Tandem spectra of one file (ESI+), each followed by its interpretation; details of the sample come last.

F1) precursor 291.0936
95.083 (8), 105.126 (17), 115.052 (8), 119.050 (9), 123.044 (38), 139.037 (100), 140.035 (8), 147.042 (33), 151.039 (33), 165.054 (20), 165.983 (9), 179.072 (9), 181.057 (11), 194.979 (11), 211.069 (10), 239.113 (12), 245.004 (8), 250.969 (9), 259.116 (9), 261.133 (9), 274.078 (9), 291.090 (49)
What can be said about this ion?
Tentative composition C8H19O11+. May be an in-source fragment. Some main peaks are unassigned, so the spectrum may be mixed. Eluted at 1.5 min.

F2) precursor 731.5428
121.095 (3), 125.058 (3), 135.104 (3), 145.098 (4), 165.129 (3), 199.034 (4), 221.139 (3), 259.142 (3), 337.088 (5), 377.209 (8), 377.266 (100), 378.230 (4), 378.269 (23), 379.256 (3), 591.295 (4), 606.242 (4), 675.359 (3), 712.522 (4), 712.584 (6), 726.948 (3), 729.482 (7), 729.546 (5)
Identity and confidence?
Tentative composition C42H76NaO8+. A better scan would help confirm this. Estimated probability 0.70. Eluted at 7.4 min.
Peak assignments: 377.266: C21H38NaO4+; 337.088: C14H18NaO8+

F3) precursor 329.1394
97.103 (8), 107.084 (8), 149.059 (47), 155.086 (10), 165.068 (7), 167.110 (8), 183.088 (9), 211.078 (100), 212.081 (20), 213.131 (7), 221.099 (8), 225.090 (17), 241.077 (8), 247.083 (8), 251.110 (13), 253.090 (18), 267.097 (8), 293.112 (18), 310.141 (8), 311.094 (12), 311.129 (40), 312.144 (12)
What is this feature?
The ion is C19H21O5+. A better scan would help confirm this. Some main peaks are unassigned, so the spectrum may be mixed. Eluted at 3.1 min.

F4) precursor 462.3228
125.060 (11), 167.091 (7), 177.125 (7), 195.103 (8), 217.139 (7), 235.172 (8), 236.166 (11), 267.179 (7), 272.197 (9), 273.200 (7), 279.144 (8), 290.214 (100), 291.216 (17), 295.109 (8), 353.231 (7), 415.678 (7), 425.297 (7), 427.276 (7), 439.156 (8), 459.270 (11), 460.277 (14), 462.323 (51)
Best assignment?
Tentative composition C27H44NO5+. A better scan would help confirm this. Eluted at 4.5 min.

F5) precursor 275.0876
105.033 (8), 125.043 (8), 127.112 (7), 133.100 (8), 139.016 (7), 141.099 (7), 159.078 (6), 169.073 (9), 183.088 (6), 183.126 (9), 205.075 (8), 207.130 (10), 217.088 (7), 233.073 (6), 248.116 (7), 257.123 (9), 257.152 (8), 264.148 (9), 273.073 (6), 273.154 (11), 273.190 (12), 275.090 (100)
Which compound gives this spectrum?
Tentative composition C13H16NaO5+. Another ion of the same compound would help confirm this. Eluted at 4.1 min.

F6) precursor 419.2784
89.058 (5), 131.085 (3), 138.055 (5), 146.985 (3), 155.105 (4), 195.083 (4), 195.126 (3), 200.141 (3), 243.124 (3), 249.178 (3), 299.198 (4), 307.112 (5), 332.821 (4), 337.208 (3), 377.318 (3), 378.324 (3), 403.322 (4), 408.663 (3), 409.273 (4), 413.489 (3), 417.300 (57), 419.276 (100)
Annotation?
Low-mass fragments fit 138.055 C7H8NO2+, 131.085 C10H11+. Eluted at 7.2 min.

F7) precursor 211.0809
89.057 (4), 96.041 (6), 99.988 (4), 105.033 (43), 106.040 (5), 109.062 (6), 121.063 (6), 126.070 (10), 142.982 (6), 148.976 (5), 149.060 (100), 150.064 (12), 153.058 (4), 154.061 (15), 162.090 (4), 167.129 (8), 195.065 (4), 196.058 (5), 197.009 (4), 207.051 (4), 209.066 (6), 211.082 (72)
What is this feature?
Low-mass fragments fit 154.061 C6H8N3O2+, 106.040 C5H4N3+. Eluted at 1.3 min.

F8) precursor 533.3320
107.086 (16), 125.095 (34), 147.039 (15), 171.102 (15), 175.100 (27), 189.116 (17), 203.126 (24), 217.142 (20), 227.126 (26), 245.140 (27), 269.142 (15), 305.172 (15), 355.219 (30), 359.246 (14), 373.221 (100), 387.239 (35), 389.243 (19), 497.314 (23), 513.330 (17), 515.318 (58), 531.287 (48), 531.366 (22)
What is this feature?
Low-mass fragments fit 171.102 C9H15O3+, 107.086 C8H11+. Eluted at 4.7 min.

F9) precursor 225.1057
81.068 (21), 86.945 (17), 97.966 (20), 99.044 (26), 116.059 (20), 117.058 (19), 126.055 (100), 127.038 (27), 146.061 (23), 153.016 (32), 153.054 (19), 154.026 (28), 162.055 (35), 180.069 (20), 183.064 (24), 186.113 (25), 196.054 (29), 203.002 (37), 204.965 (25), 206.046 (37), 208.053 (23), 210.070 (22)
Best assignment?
No confident match or formula. Eluted at 0.7 min.

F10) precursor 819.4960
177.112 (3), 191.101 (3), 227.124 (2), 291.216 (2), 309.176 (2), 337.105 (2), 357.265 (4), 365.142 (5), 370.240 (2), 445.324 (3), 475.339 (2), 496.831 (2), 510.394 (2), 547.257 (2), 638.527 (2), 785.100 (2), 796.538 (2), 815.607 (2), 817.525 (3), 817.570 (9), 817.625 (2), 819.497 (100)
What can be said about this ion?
Tentative composition C44H77KO9P+. Another ion of the same compound would help confirm this. Eluted at 7.9 min.

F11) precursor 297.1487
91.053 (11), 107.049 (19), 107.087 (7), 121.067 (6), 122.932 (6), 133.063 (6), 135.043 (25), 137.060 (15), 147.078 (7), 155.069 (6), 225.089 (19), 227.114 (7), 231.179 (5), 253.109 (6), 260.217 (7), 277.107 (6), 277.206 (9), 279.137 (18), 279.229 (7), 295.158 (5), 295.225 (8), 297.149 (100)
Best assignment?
Tentative composition C19H21O3+. Eluted at 4.4 min.

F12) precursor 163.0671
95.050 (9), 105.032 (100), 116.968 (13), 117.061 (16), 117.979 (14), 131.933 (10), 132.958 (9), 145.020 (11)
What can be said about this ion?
Losses from the precursor: CH2O2 to 117.061. Eluted at 12.9 min.

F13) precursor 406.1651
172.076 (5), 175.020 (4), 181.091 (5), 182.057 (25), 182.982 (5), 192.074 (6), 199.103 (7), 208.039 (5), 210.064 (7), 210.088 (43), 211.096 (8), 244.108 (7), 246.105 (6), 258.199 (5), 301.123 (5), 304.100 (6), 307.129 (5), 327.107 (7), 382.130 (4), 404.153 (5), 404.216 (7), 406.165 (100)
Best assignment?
Likely formula C24H23NO5 ([M+H]+, ion C24H24NO5+). Estimated probability 0.82. Eluted at 2.6 min.
Peak assignments: 406.165: C24H24NO5+ (precursor); 211.096: C11H15O4+ loss of C13H9NO; 210.088: C11H14O4+•; 182.057: C9H10O4+•; 172.076: C11H10NO+
Ranked candidates for C24H23NO5 [M+H]+: COC(Cc1ccc(OCCN2c3ccccc3Oc3ccccc32)cc1)C(=O)O 0.15; O=C(O)CC(O)Cc1ccc(OCCN2c3ccccc3Oc3ccccc32)cc1 0.05; other 0.80

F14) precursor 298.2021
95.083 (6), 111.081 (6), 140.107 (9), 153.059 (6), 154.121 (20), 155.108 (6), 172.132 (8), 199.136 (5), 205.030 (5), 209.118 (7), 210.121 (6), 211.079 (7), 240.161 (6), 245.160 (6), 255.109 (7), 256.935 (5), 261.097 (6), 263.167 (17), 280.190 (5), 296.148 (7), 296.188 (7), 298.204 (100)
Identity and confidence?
Losses from the precursor: H2O to 280.190. Low-mass fragments fit 140.107 C8H14NO+, 111.081 C7H11O+. Eluted at 3.7 min.

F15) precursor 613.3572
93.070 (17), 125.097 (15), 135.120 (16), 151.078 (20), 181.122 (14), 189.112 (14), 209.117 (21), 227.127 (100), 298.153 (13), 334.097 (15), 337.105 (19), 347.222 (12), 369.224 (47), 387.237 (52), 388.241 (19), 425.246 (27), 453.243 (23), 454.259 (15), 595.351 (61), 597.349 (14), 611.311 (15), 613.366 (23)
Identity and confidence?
Low-mass fragments fit 125.097 C8H13O+, 93.070 C7H9+. Eluted at 5.4 min.

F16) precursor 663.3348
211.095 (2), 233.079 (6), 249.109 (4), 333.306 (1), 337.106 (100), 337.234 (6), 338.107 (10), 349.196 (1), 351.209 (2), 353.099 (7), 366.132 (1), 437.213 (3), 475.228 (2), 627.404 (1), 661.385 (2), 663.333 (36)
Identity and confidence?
Tentative formulas, best first: C33H52NaO12+ (score 0.51, explains 90%). If right, neutral C33H52O12, [M+Na]+. Assuming C33H52NaO12+: fragment formulas: 337.234 C18H34NaO4+, 249.109 C12H18NaO4+, 233.079 C11H14NaO4+. Eluted at 5.5 min.

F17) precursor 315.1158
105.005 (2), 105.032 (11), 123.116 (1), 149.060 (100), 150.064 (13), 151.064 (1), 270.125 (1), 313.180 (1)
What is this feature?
Tentative formulas, best first: C11H20N2NaO7+ (score 0.16, explains 71%). Eluted at 1.6 min.

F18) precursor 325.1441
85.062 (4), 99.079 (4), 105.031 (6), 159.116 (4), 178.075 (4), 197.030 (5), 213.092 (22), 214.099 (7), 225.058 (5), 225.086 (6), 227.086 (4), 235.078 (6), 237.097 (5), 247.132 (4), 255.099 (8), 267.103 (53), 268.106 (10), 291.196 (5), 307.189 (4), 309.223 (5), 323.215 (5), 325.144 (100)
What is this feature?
Tentative composition C20H21O4+. Eluted at 4.4 min.

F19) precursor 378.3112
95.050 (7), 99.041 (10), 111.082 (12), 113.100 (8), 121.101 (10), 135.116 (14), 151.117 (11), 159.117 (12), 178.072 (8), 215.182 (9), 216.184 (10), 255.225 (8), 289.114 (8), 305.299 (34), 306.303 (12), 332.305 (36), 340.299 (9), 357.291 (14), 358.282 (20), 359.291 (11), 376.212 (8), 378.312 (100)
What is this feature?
Tentative composition C22H40N3O2+. Eluted at 4.8 min.

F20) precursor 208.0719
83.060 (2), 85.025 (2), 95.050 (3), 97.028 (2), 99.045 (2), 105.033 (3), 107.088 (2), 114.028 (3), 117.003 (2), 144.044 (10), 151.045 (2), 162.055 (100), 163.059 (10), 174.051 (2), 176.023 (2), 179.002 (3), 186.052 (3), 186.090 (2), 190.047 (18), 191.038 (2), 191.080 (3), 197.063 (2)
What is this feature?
Likely formula C9H9N3O3 ([M+H]+, ion C9H10N3O3+). Eluted at 0.7 min.

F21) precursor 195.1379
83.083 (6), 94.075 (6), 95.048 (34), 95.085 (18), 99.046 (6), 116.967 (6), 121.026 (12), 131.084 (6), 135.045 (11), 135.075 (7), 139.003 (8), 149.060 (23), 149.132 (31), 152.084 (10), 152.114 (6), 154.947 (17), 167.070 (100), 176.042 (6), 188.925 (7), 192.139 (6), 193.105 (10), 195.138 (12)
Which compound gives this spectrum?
Tentative composition C12H19O2+. Some main peaks are unassigned, so the spectrum may be mixed. Eluted at 5.1 min.

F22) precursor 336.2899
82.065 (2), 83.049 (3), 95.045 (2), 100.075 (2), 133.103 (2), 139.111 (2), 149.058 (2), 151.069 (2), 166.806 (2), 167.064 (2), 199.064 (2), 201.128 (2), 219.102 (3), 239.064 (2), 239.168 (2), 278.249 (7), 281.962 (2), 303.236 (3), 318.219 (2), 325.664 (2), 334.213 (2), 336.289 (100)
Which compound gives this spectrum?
The ion is C21H38NO2+. Eluted at 5.0 min.

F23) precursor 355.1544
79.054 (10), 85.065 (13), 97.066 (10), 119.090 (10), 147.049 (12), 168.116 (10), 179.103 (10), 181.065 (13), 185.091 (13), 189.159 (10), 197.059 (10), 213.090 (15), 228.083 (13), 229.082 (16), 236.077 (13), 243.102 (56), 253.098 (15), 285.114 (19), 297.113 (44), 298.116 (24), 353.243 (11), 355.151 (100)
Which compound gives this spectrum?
Low-mass fragments fit 85.065 C5H9O+, 79.054 C6H7+. Eluted at 4.7 min.

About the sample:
Organism or sample type: Homo sapiens
Acquired on: maXis
Study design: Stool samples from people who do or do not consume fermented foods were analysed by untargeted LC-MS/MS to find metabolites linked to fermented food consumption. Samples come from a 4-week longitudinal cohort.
Sample metadata: material: feces
Study: Danone fermentation study
MassIVE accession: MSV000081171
